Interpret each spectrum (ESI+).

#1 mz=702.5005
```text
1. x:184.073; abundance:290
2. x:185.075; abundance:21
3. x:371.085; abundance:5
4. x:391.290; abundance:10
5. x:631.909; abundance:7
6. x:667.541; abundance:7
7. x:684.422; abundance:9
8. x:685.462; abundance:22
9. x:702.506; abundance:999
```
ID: Likely the lipid PC 30:2 (C38H72NO8P, [M+H]+). A better scan would help confirm this. Eluted at 4.9 min.

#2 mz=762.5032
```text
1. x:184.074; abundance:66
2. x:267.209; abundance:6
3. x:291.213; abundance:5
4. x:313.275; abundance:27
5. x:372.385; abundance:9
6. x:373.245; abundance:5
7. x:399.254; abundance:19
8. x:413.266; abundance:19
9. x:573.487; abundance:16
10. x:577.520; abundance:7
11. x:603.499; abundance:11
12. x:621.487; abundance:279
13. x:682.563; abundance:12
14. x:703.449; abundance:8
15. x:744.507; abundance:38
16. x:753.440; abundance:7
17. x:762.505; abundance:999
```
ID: Best ion formula, uncertain: C43H73NO8P+. A better scan would help confirm this. Eluted at 4.6 min.

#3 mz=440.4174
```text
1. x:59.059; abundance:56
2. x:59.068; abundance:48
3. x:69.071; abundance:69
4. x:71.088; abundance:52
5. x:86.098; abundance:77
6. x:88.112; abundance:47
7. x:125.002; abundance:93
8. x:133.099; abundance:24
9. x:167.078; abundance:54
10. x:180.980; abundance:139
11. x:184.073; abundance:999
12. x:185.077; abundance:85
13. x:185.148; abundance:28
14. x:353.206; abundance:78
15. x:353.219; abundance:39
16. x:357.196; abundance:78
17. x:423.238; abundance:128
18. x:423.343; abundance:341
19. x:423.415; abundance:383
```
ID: Small ions: 69.071 C5H9+, 59.059 C2H7N2+. Eluted at 4.7 min.

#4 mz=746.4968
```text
1. x:184.074; abundance:51
2. x:277.141; abundance:21
3. x:293.211; abundance:57; ion:C18H29O3+
4. x:313.275; abundance:8
5. x:356.361; abundance:12
6. x:391.290; abundance:8
7. x:392.293; abundance:17
8. x:527.417; abundance:15
9. x:545.393; abundance:10
10. x:571.456; abundance:8
11. x:571.474; abundance:15; ion:C37H63O4+
12. x:587.428; abundance:31
13. x:587.468; abundance:10
14. x:605.477; abundance:376; ion:C37H65O6+
15. x:628.397; abundance:9
16. x:668.425; abundance:57
17. x:685.446; abundance:10
18. x:687.390; abundance:16
19. x:688.448; abundance:14
20. x:728.457; abundance:105
21. x:729.570; abundance:12
22. x:746.495; abundance:999; ion:C39H73NO10P+ precursor
```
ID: Best ion formula, uncertain: C39H73NO10P+. Likely class: Glycerophospholipids. Eluted at 3.9 min.

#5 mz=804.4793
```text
1. x:184.072; abundance:477
2. x:207.998; abundance:282; ion:C3H8NNaO6P+
3. x:313.273; abundance:90; ion:C19H37O3+
4. x:413.263; abundance:984
5. x:414.266; abundance:999
6. x:597.478; abundance:95
7. x:619.468; abundance:425
8. x:621.448; abundance:69
9. x:621.478; abundance:197
10. x:621.520; abundance:76
11. x:645.481; abundance:112
12. x:663.496; abundance:714
13. x:717.432; abundance:137
14. x:717.459; abundance:101
15. x:724.545; abundance:74
16. x:724.576; abundance:113
17. x:745.463; abundance:194; ion:C40H69NNaO8P+•
18. x:761.460; abundance:76
19. x:770.559; abundance:115
20. x:786.506; abundance:289
21. x:786.542; abundance:160
22. x:802.030; abundance:65
```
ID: Likely the lipid PS 36:5 (C42H72NO10P, [M+Na]+). This ion alone may not settle the call. Eluted at 4.8 min.

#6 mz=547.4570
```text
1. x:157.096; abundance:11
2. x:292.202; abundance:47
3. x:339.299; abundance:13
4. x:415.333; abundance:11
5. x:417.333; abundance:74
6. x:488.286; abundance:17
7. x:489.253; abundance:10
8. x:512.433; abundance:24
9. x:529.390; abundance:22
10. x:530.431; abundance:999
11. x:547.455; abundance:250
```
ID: Neutral losses: NH3 to 530.431. Tentative formulas, best first: C32H59N4O3+ (score 0.78, explains 73%). Assuming C32H59N4O3+: peaks explained: 530.431 C32H56N3O3+, 292.202 C16H26N3O2+. Eluted at 4.0 min.

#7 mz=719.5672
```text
1. x:86.096; abundance:8
2. x:124.996; abundance:15
3. x:184.073; abundance:383
4. x:185.085; abundance:7
5. x:447.336; abundance:19
6. x:463.319; abundance:18; ion:C24H48O6P+
7. x:465.343; abundance:80
8. x:604.545; abundance:17; ion:C35H75NO4P+
9. x:621.469; abundance:7
10. x:684.450; abundance:14
11. x:701.388; abundance:14
12. x:701.527; abundance:22
13. x:701.556; abundance:48; ion:C39H78N2O6P+ loss of H2O
14. x:701.578; abundance:7
15. x:719.568; abundance:999; ion:C39H80N2O7P+ precursor
```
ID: Likely formula C39H79N2O7P ([M+H]+, ion C39H80N2O7P+). Eluted at 4.8 min.

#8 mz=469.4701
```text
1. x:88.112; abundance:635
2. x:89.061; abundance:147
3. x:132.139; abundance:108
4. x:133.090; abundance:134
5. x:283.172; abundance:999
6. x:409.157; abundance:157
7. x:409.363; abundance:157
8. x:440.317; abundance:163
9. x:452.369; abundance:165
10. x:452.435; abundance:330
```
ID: Small ions: 132.139 C7H18NO+, 89.061 C4H9O2+, 88.112 C5H14N+. Eluted at 4.7 min.

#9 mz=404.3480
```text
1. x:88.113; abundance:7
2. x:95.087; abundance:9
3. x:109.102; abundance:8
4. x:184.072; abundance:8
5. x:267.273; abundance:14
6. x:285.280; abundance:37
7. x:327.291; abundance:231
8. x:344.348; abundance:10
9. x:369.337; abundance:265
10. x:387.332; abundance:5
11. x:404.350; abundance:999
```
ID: Tentative formulas, best first: C21H46N3O4+ (score 0.55, explains 79%). Top candidate: [M+H]+ of C21H45N3O4. Assuming C21H46N3O4+: main product ions: 327.291 C20H39O3+, 285.280 C18H37O2+. Eluted at 4.7 min.

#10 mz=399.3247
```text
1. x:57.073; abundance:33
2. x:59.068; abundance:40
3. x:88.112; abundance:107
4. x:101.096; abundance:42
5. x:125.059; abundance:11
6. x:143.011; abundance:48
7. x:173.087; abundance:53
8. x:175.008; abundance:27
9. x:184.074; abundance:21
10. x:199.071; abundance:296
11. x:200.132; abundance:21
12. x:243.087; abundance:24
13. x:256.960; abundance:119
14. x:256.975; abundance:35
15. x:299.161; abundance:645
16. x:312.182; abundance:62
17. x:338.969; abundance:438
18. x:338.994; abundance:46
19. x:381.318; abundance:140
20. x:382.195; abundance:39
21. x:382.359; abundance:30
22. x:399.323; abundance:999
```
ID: Neutral losses: H2O to 381.318. Small ions: 88.112 C5H14N+. Eluted at 4.3 min.

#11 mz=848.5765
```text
1. x:184.074; abundance:115
2. x:313.273; abundance:6
3. x:367.200; abundance:6
4. x:623.502; abundance:157
5. x:761.430; abundance:34
6. x:764.497; abundance:6
7. x:764.523; abundance:24; ion:C43H75NO8P+ loss of C5H8O
8. x:789.509; abundance:8; ion:C45H74O9P+ loss of C3H9N
9. x:790.551; abundance:7
10. x:814.566; abundance:9
11. x:830.493; abundance:7
12. x:830.571; abundance:100; ion:C48H81NO8P+ loss of H2O
13. x:848.576; abundance:999; ion:C48H83NO9P+ precursor
```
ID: Likely formula C48H82NO9P ([M+H]+, ion C48H83NO9P+). Eluted at 5.0 min.

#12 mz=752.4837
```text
1. x:184.073; abundance:102
2. x:227.200; abundance:16
3. x:281.191; abundance:6
4. x:299.203; abundance:6
5. x:313.275; abundance:12
6. x:367.262; abundance:17
7. x:367.290; abundance:22
8. x:392.281; abundance:10
9. x:611.470; abundance:400; ion:C39H63O5+
10. x:611.526; abundance:9
11. x:654.486; abundance:9
12. x:671.210; abundance:13
13. x:692.421; abundance:9
14. x:717.321; abundance:42
15. x:734.466; abundance:9
16. x:734.497; abundance:23
17. x:752.495; abundance:999; ion:C41H71NO9P+ precursor
```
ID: Best ion formula, uncertain: C41H71NO9P+. Eluted at 4.9 min.

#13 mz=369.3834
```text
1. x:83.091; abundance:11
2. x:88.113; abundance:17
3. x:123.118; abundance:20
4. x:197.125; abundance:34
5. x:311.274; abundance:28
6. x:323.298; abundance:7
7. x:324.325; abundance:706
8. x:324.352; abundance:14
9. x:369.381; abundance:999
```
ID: Neutral losses: C2H7N to 324.325. Tentative formulas, best first: C23H49N2O+ (score 0.81, explains 70%). Top candidate: [M+H]+ of C23H48N2O. Eluted at 4.4 min.

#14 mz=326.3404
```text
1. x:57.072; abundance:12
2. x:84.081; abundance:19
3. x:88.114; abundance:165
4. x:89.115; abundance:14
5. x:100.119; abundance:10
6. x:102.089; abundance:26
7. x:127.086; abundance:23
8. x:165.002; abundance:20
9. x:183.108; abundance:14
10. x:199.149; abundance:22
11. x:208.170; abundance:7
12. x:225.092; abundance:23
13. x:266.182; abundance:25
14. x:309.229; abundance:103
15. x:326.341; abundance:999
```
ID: Best ion formula, uncertain: C21H44NO+. Eluted at 4.9 min.

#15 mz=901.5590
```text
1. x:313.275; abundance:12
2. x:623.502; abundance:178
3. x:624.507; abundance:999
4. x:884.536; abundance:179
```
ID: Best ion formula, uncertain: C47H83NO13P+. What was isolated is the M+1 isotope of that ion. Eluted at 4.9 min.

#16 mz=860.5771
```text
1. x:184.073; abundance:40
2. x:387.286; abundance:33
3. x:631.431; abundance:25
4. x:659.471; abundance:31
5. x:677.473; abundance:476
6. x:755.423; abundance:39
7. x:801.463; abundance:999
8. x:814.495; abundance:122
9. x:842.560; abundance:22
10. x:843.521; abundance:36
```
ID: Best ion formula, uncertain: C47H84NNaO9P+. This ion alone may not settle the call. Eluted at 4.2 min.

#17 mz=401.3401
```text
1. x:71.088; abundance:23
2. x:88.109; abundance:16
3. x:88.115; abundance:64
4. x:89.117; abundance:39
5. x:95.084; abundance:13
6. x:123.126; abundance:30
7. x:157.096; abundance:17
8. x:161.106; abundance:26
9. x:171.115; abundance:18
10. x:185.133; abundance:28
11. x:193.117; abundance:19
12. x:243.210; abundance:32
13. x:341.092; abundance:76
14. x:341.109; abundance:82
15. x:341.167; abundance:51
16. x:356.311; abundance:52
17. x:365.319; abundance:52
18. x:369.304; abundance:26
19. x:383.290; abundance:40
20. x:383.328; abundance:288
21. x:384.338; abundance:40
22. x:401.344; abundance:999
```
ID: Likely formula C27H44O2 ([M+H]+, ion C27H45O2+). Eluted at 4.2 min.

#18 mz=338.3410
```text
1. x:55.058; abundance:62
2. x:57.073; abundance:70
3. x:69.072; abundance:105
4. x:81.072; abundance:63
5. x:83.087; abundance:108
6. x:95.087; abundance:73; ion:C7H11+
7. x:97.102; abundance:101; ion:C7H13+
8. x:109.102; abundance:54; ion:C8H13+
9. x:111.118; abundance:56; ion:C8H15+
10. x:114.092; abundance:49; ion:C6H12NO+
11. x:121.102; abundance:86; ion:C9H13+
12. x:123.117; abundance:49; ion:C9H15+
13. x:135.117; abundance:120; ion:C10H15+
14. x:149.133; abundance:99; ion:C11H17+
15. x:163.148; abundance:65; ion:C12H19+
16. x:177.163; abundance:51; ion:C13H21+
17. x:240.232; abundance:51; ion:C15H30NO+ loss of C7H14
18. x:254.247; abundance:61; ion:C16H32NO+ loss of C6H12
19. x:268.263; abundance:49; ion:C17H34NO+ loss of C5H10
20. x:303.305; abundance:388; ion:C22H39+ loss of H2O + NH3
21. x:321.316; abundance:581; ion:C22H41O+ loss of NH3
22. x:338.342; abundance:999; ion:C22H44NO+ precursor
```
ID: Tentatively the lipid FA 22:1 amide (C22H43NO, [M+H]+). Eluted at 4.5 min.

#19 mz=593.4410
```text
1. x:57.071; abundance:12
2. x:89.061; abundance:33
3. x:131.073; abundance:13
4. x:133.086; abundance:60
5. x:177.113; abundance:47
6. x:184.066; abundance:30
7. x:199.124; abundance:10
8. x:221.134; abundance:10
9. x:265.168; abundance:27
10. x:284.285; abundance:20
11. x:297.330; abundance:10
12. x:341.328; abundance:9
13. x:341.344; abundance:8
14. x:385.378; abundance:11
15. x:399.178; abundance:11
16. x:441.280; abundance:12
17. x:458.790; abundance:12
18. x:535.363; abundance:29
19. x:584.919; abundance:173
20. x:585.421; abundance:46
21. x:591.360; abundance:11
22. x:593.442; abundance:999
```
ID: Small ions: 89.061 C4H9O2+, 57.071 C4H9+. Often a marker: 89.061 (polyethylene glycol unit); isomers are possible. Eluted at 3.5 min.

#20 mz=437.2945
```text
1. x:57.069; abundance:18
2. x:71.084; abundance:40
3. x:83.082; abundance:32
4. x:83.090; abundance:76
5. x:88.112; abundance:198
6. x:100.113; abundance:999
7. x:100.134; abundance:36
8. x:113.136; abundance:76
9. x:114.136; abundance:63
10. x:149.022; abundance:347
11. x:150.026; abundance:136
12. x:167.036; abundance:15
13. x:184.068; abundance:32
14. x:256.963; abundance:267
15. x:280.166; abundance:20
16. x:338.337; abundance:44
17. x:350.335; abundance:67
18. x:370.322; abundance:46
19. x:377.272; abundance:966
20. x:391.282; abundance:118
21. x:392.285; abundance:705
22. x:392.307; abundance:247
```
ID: Small ions: 100.113 C6H14N+, 88.112 C5H14N+. Eluted at 4.3 min.

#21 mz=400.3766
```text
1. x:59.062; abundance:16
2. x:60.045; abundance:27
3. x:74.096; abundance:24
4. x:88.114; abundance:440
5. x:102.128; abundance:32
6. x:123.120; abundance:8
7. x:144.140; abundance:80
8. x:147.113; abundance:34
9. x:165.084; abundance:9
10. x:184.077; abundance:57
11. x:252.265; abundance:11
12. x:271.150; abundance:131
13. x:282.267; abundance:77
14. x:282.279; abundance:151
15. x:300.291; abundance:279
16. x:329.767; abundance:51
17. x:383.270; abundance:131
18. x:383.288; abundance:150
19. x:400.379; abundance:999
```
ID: Small ions: 147.113 C6H15N2O2+, 102.128 C6H16N+, 74.096 C4H12N+, 60.045 C2H6NO+. Eluted at 4.3 min.

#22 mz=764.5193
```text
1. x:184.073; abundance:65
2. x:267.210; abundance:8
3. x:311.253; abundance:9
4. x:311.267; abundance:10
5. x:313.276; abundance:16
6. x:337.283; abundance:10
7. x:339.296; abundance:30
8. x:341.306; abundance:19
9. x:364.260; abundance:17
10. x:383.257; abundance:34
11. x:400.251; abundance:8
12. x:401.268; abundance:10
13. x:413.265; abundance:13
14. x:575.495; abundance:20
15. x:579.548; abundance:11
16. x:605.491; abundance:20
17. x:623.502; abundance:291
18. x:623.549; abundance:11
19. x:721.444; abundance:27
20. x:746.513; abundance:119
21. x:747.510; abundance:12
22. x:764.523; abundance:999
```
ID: Ion formula C43H75NO8P+; adduct and structure open. Eluted at 4.9 min.

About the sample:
Source: Mus musculus
This injection: health: control; genotype: db/m; enos background: +/+; material: kidney
Dataset: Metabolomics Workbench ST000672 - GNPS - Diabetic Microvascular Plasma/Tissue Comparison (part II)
Tags: Metabolomics Workbench, ST000672, MS analysis
Repository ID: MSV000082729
